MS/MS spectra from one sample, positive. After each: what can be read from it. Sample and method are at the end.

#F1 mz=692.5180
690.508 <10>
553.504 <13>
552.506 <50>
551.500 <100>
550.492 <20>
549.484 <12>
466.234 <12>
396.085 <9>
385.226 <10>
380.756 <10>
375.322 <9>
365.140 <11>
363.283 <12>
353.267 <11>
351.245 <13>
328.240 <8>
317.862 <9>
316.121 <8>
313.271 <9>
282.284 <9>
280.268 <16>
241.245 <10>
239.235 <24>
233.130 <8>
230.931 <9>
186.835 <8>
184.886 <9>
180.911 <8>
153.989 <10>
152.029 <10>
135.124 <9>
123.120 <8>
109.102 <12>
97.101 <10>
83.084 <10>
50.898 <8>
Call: Likely formula C37H74NO8P ([M+H]+, ion C37H75NO8P+). Class: Glycerophospholipids. It comes off at 543 s.
Fragment ions: 551.500 C35H67O4+ (loss of C2H8NO4P) | 550.492 C31H69NO4P+ (loss of C6H6O4) | 353.267 C21H37O4+ | 313.271 C19H37O3+ | 239.235 C16H31O+ | 233.130 C11H22O3P+ | 153.989 C2H5NO5P+ | 109.102 C8H13+ | 97.101 C7H13+ | 83.084 C6H11+

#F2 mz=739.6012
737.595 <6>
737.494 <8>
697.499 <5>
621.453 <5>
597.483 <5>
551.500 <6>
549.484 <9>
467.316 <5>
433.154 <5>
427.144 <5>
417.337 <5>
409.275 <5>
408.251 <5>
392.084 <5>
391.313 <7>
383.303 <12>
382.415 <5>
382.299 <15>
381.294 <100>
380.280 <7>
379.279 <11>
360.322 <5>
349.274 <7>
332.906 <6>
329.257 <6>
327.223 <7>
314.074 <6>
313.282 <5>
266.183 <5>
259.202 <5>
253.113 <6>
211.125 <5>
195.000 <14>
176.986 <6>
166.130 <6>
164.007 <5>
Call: Tentative composition C42H84NaO8+. A better scan would help confirm this. It comes off at 529 s.
Fragment ions: 549.484 C33H66NaO4+ (loss of C9H18O4) | 381.294 C21H42NaO4+ | 379.279 C21H40NaO4+

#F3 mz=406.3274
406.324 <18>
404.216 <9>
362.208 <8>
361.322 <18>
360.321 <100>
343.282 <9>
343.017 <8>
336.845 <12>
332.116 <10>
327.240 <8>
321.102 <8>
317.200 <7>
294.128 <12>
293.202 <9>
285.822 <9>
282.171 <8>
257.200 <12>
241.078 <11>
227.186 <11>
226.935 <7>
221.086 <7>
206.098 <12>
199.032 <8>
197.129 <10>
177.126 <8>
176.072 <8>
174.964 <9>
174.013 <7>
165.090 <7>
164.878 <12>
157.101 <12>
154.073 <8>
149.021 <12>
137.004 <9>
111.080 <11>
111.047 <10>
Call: Tentative composition C25H44NO3+. A better scan would help confirm this. It comes off at 525 s.

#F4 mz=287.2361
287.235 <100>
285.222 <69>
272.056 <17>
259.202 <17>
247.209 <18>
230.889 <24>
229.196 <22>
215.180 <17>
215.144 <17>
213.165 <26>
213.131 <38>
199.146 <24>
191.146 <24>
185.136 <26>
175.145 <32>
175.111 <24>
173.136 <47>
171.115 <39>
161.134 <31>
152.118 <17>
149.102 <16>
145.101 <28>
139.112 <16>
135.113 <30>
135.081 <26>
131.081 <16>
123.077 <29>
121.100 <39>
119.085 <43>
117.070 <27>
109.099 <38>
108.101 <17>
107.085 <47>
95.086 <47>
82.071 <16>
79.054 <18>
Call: Composition C20H31O+; not identified further. It comes off at 549 s.

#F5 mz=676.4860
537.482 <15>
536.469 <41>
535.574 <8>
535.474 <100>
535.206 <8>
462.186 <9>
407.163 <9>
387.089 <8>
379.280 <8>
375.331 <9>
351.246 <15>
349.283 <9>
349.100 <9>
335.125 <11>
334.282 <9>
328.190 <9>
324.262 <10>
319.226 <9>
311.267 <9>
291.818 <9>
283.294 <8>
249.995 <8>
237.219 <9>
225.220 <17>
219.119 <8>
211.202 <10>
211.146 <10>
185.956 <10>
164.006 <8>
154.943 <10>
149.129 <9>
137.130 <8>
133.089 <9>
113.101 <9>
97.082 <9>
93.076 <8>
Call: Probably PE 31:1, C36H70NO8P, as [M+H]+. It comes off at 545 s.
Fragment ions: 536.469 C33H62NO4+ (loss of C3H9O4P) | 535.474 C34H63O4+ (loss of C2H8NO4P) | 379.280 C23H39O4+ | 319.226 C20H31O3+ | 237.219 C16H29O+ | 225.220 C15H29O+ | 219.119 C17H15+

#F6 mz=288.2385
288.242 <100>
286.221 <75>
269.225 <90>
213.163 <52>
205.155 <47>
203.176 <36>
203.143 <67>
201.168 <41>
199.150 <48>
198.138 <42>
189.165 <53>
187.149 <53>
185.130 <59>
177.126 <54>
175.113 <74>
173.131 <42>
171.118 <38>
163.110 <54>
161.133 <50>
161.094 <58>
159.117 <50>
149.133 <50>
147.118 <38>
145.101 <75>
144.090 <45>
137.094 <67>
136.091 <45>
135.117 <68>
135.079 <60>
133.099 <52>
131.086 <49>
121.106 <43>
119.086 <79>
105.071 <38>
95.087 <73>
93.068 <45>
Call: Tentative composition C20H31O+. The selected precursor is its M+1 isotope peak. It comes off at 490 s.

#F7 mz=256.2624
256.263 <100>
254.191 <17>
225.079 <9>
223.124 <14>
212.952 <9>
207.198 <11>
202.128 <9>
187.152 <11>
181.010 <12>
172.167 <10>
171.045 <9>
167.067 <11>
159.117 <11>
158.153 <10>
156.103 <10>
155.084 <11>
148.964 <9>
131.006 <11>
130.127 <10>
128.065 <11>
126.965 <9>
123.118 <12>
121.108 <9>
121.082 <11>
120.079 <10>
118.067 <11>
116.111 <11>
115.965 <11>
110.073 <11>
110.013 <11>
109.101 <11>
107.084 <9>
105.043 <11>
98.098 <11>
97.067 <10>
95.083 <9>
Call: Tentative composition C16H34NO+. A better scan would help confirm this. Some main peaks are unassigned, so the spectrum may be mixed. It comes off at 480 s.

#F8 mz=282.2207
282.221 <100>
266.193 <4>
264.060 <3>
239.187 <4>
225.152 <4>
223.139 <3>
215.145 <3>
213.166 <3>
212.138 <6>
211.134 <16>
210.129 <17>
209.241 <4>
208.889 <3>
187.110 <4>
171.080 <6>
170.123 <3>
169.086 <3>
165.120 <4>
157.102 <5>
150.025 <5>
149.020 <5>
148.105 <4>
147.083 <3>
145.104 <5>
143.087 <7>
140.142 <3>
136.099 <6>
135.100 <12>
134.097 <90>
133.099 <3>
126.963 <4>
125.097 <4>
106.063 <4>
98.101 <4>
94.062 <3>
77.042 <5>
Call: Likely DBDPA, CC(C)(C)c1ccc(Nc2ccc(C(C)(C)C)cc2)cc1 or a close isomer (C20H27N, [M+H]+). It comes off at 509 s.
Chance of each structure for C20H27N [M+H]+: DBDPA, CC(C)(C)c1ccc(Nc2ccc(C(C)(C)C)cc2)cc1, p=43% | N-phenyl-4-(2,4,4-trimethylpentan-2-yl)aniline, CC(C)(C)CC(C)(C)c1ccc(Nc2ccccc2)cc1, p=22% | something else, p=35%
Fragment ions: 282.221 C20H28N+ (precursor) | 210.129 C15H16N+ (loss of C5H12) | 157.102 C12H13+ (loss of C8H15N) | 143.087 C11H11+ (loss of C9H17N) | 134.097 C9H12N+ (loss of C11H16) | 106.063 C7H8N+ (loss of C13H20)

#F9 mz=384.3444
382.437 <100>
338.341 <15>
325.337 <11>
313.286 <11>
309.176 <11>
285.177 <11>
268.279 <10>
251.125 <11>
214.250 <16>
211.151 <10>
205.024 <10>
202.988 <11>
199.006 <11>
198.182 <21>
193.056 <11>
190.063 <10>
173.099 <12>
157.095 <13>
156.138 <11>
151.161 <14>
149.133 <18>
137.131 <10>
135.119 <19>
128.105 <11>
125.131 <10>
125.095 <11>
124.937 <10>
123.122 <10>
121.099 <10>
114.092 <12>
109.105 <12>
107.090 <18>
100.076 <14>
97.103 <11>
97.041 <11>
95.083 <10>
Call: Tentative composition C23H46NO3+. A better scan would help confirm this. Some main peaks are unassigned, so the spectrum may be mixed. It comes off at 522 s.

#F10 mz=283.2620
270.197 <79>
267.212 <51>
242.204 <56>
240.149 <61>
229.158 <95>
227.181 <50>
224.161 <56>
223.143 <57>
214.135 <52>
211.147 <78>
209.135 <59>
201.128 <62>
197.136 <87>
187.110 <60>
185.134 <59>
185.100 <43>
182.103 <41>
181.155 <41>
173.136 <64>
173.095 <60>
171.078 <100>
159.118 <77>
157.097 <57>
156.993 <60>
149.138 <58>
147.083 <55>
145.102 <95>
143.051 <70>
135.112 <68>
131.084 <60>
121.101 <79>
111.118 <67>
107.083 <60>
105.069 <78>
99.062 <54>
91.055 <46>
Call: Composition C18H35O2+; not identified further. A better scan would help confirm this. Some main peaks are unassigned, so the spectrum may be mixed. It comes off at 479 s.

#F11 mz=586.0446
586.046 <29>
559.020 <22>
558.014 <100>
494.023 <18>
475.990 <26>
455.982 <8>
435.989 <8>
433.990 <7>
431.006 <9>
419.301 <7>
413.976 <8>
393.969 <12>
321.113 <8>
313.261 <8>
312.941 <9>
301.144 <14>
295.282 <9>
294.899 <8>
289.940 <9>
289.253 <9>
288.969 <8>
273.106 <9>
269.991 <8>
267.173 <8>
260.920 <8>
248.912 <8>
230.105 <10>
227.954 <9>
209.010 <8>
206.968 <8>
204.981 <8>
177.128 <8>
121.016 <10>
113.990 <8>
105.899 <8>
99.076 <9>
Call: Precursor loses C2H4 to 558.014. Candidate ion formulas, none certain: C15H23N3NaO16P2+ 0.20. It comes off at 531 s.

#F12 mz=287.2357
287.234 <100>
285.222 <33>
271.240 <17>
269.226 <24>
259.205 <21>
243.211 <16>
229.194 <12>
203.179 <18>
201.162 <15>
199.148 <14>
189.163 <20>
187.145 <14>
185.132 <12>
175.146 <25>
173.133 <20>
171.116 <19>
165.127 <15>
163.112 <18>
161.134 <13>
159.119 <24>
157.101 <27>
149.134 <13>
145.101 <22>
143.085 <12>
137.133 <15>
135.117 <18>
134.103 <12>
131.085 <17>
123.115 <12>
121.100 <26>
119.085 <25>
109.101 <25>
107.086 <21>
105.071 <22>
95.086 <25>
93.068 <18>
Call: Composition C20H31O+; not identified further. It comes off at 517 s.
Fragment ions: 287.234 C20H31O+ (precursor) | 269.226 C20H29+ (loss of H2O) | 259.205 C18H27O+ (loss of C2H4) | 243.211 C18H27+ (loss of C2H4O) | 229.194 C17H25+ (loss of C3H6O) | 203.179 C15H23+ (loss of C5H8O) | 201.162 C15H21+ (loss of C5H10O) | 199.148 C15H19+ (loss of C5H12O) | 189.163 C14H21+ (loss of C6H10O) | 185.132 C14H17+ (loss of C6H14O) | 173.133 C13H17+ (loss of C7H14O) | 171.116 C13H15+ (loss of C7H16O) | 165.127 C11H17O+ (loss of C9H14) | 163.112 C11H15O+ (loss of C9H16) | 161.134 C12H17+ (loss of C8H14O) | 159.119 C12H15+ (loss of C8H16O) | 157.101 C12H13+ (loss of C8H18O) | 149.134 C11H17+ (loss of C9H14O) | 145.101 C11H13+ (loss of C9H18O) | 143.085 C11H11+ (loss of C9H20O) | 137.133 C10H17+ (loss of C10H14O) | 135.117 C10H15+ (loss of C10H16O) | 131.085 C10H11+ (loss of C10H20O) | 123.115 C9H15+ (loss of C11H16O) | 121.100 C9H13+ (loss of C11H18O) | 119.085 C9H11+ (loss of C11H20O) | 109.101 C8H13+ (loss of C12H18O) | 107.086 C8H11+ (loss of C12H20O) | 105.071 C8H9+ (loss of C12H22O) | 95.086 C7H11+ (loss of C13H20O) | 93.068 C7H9+ (loss of C13H22O)

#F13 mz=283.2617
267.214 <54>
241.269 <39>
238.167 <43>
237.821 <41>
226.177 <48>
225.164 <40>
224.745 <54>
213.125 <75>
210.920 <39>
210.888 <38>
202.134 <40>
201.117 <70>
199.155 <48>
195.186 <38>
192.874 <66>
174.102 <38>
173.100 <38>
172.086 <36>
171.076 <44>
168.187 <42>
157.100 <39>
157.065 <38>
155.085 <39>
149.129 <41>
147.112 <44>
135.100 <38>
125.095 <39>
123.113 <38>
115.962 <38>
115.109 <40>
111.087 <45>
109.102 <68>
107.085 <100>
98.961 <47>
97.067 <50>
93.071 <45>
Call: Tentative composition C18H35O2+. Some main peaks are unassigned, so the spectrum may be mixed. It comes off at 553 s.

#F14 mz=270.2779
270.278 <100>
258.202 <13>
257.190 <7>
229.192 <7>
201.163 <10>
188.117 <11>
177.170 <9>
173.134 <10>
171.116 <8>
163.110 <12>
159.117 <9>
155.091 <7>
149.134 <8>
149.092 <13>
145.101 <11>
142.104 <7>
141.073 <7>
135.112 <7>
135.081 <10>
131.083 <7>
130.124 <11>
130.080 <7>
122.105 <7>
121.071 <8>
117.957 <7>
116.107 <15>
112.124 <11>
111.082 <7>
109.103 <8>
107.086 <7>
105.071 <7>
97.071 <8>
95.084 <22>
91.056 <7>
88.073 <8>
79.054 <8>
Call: Composition C17H36NO+; not identified further. A better scan would help confirm this. It comes off at 495 s.

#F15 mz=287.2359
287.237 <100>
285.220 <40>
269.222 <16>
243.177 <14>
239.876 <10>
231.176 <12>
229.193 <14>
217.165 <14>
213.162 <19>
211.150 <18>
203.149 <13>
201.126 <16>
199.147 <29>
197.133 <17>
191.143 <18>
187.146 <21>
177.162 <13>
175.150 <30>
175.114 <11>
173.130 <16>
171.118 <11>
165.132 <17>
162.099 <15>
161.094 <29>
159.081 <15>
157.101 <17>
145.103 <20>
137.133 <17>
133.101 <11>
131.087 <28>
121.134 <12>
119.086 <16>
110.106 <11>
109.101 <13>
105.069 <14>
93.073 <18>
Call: Composition C20H31O+; not identified further. It comes off at 492 s.
Fragment ions: 287.237 C20H31O+ (precursor) | 243.177 C17H23O+ (loss of C3H8) | 231.176 C16H23O+ (loss of C4H8) | 229.193 C17H25+ (loss of C3H6O) | 213.162 C16H21+ (loss of C4H10O) | 201.126 C14H17O+ (loss of C6H14) | 199.147 C15H19+ (loss of C5H12O) | 191.143 C13H19O+ (loss of C7H12) | 187.146 C14H19+ (loss of C6H12O) | 177.162 C13H21+ (loss of C7H10O) | 175.150 C13H19+ (loss of C7H12O) | 171.118 C13H15+ (loss of C7H16O) | 161.094 C11H13O+ (loss of C9H18) | 159.081 C11H11O+ (loss of C9H20) | 157.101 C12H13+ (loss of C8H18O) | 145.103 C11H13+ (loss of C9H18O) | 137.133 C10H17+ (loss of C10H14O) | 133.101 C10H13+ (loss of C10H18O) | 131.087 C10H11+ (loss of C10H20O) | 119.086 C9H11+ (loss of C11H20O) | 109.101 C8H13+ (loss of C12H18O) | 105.069 C8H9+ (loss of C12H22O)

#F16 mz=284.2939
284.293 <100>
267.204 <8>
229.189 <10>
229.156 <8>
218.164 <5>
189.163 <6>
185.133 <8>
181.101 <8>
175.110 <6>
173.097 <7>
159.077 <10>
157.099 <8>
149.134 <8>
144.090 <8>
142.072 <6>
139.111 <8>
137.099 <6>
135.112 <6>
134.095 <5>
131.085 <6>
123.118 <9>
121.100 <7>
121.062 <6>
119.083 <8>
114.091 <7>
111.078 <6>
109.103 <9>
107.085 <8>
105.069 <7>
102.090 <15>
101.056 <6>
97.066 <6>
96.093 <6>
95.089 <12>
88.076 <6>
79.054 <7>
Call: Tentative composition C18H38NO+. A better scan would help confirm this. It comes off at 527 s.

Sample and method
Source given for the study: environmental samples
Acquired on: maXis
Preparation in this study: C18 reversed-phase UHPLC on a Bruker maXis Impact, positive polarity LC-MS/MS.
Sample metadata: material: bacterial isolate; setting: cave
Study: Cave Bacteria Metabolic Profiling
MassIVE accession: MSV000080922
